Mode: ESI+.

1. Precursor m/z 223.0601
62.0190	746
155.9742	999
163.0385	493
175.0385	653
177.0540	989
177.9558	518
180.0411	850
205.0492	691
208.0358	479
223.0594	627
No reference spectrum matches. Formula: undetermined. Retention time: 187 s.

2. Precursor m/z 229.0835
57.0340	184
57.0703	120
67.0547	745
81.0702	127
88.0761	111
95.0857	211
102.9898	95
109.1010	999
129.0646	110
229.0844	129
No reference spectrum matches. Formula: undetermined. Low-mass fragments fit 109.1010 C8H13+, 95.0857 C7H11+, 88.0761 C4H10NO+, 81.0702 C6H9+, 67.0547 C5H7+, 57.0703 C4H9+, 57.0340 C3H5O+. Retention time: 190 s.

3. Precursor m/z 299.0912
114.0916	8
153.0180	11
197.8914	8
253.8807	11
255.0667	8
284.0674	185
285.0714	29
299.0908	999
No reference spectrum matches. Formula: undetermined. Retention time: 193 s.

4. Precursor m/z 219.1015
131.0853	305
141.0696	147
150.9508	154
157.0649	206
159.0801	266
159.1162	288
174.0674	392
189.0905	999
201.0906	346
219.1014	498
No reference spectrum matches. Formula: undetermined. Low-mass fragments fit 159.0801 C11H11O+, 141.0696 C11H9+, 131.0853 C10H11+. Retention time: 198 s.

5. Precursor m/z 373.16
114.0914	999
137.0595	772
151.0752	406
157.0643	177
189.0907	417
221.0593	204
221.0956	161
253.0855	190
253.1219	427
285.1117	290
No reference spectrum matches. Formula: undetermined. Low-mass fragments fit 114.0914 C6H12NO+. Retention time: 198 s.

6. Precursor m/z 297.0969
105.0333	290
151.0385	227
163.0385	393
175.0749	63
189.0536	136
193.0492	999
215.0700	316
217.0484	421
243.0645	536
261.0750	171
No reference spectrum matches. Formula: undetermined. Retention time: 203 s.

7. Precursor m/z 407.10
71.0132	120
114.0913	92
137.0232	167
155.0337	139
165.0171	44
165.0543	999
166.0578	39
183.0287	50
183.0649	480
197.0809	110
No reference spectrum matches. Formula: undetermined. Low-mass fragments fit 114.0913 C6H12NO+, 71.0132 C3H3O2+. Retention time: 208 s.

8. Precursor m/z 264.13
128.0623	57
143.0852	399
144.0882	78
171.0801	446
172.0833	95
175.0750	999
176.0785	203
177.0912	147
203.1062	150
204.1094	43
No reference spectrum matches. Formula: undetermined. Retention time: 208 s.

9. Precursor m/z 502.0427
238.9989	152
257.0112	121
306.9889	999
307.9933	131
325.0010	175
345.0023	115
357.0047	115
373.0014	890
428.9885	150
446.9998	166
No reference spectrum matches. Formula: undetermined. Retention time: 208 s.

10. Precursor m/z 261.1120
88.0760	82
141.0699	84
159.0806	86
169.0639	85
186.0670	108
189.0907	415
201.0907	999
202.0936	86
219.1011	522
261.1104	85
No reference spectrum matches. Formula: undetermined. Low-mass fragments fit 141.0699 C11H9+, 88.0760 C4H10NO+. Retention time: 229 s.

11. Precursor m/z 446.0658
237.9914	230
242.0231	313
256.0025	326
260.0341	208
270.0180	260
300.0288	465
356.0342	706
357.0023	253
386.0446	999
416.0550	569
Likely metal adduct ion. Retention time: 230 s.

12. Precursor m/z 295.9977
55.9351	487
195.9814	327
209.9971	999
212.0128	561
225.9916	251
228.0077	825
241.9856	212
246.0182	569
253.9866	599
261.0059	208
Probably not a sample metabolite as such: iron adduct ion, FeC12H11NO3Na+. Retention time: 231 s.

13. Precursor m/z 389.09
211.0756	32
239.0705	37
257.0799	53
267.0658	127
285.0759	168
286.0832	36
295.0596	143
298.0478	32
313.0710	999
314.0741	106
Likely metal adduct ion. Retention time: 246 s.

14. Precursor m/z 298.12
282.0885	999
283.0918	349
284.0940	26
Probably not a sample metabolite as such: calcium adduct ion, CaC12H22N2O4+. Retention time: 247 s.

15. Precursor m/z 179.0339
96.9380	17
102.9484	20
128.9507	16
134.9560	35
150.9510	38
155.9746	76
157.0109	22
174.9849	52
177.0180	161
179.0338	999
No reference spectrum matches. Formula: undetermined. Retention time: 262 s.

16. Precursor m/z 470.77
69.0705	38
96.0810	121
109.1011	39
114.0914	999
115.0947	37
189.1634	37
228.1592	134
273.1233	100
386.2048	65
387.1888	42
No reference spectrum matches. Formula: undetermined. Low-mass fragments fit 114.0914 C6H12NO+, 96.0810 C6H10N+. Retention time: 277 s.

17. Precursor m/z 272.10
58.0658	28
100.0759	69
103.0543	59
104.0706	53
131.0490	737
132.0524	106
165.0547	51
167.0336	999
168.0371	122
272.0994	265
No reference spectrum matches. Formula: undetermined. Low-mass fragments fit 104.0706 C4H10NO2+, 103.0543 C8H7+, 100.0759 C5H10NO+. Retention time: 277 s.

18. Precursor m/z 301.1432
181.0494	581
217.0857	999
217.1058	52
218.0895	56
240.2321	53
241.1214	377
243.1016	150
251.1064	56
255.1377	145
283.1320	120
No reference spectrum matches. Formula: undetermined. Retention time: 280 s.

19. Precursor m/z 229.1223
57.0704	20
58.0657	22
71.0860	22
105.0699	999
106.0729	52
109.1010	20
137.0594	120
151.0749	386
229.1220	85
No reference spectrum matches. Formula: undetermined. Low-mass fragments fit 105.0699 C8H9+. Retention time: 285 s.

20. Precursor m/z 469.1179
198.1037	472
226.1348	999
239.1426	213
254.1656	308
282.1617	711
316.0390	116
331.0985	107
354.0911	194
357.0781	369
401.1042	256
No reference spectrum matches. Formula: undetermined. Retention time: 300 s.

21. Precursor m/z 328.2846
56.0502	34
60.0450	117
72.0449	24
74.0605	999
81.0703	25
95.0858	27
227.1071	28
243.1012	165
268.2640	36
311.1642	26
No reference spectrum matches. Formula: undetermined. Low-mass fragments fit 74.0605 C3H8NO+. Retention time: 308 s.

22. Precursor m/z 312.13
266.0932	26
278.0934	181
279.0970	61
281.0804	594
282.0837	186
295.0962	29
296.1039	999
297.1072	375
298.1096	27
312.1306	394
Tentative composition C19H19O4+. What was isolated is the M+1 isotope of that ion. Retention time: 314 s.

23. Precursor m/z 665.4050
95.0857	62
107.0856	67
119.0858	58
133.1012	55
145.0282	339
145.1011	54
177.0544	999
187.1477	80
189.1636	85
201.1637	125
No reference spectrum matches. Formula: undetermined. Low-mass fragments fit 145.1011 C11H13+, 133.1012 C10H13+, 119.0858 C9H11+, 107.0856 C8H11+, 95.0857 C7H11+. Retention time: 316 s.

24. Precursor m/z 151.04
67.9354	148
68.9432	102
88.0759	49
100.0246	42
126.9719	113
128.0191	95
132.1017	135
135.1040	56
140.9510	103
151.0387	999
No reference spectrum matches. Formula: undetermined. Low-mass fragments fit 88.0759 C4H10NO+. Retention time: 321 s.

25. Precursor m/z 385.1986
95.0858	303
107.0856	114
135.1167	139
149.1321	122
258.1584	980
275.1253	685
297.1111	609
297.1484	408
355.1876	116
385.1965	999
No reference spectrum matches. Formula: undetermined. Low-mass fragments fit 149.1321 C11H17+, 135.1167 C10H15+, 107.0856 C8H11+, 95.0858 C7H11+. Retention time: 328 s.

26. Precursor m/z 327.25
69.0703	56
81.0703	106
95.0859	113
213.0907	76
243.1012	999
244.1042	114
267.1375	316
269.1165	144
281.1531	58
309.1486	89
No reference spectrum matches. Formula: undetermined. Low-mass fragments fit 95.0859 C7H11+, 81.0703 C6H9+, 69.0703 C5H9+. Retention time: 331 s.

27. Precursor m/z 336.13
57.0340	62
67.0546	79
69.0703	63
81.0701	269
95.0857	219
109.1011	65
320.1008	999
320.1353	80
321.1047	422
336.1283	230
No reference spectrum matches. Formula: undetermined. Low-mass fragments fit 109.1011 C8H13+, 95.0857 C7H11+, 81.0701 C6H9+, 69.0703 C5H9+, 67.0546 C5H7+, 57.0340 C3H5O+. Retention time: 332 s.

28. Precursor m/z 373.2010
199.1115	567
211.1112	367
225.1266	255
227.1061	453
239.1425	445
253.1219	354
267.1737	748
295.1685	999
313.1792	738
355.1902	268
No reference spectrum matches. Formula: undetermined. Retention time: 337 s.

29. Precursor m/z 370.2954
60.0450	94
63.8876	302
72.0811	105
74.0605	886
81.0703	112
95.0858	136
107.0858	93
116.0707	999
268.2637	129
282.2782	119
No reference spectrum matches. Formula: undetermined. Low-mass fragments fit 116.0707 C5H10NO2+, 107.0858 C8H11+, 95.0858 C7H11+, 81.0703 C6H9+, 74.0605 C3H8NO+, 72.0811 C4H10N+. Retention time: 343 s.

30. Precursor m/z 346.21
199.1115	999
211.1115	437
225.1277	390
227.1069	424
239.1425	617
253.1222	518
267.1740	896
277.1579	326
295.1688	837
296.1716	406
Ion C21H29O4+, likely [M+H]+ of C21H28O4; structure open. What was isolated is the M+1 isotope of that ion. Retention time: 349 s.

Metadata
Sample origin: Euphorbiaceae
Instrument: Q-Exactive Plus
Preparation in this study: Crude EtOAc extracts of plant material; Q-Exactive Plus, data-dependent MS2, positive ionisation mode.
Setting: New Caledonia
Method: Q-Exactive Plus, ddMS2, positive mode
Material: plant crude extract
Extract: ethyl acetate
Study: New Caledonian Euphorbiaceae part1
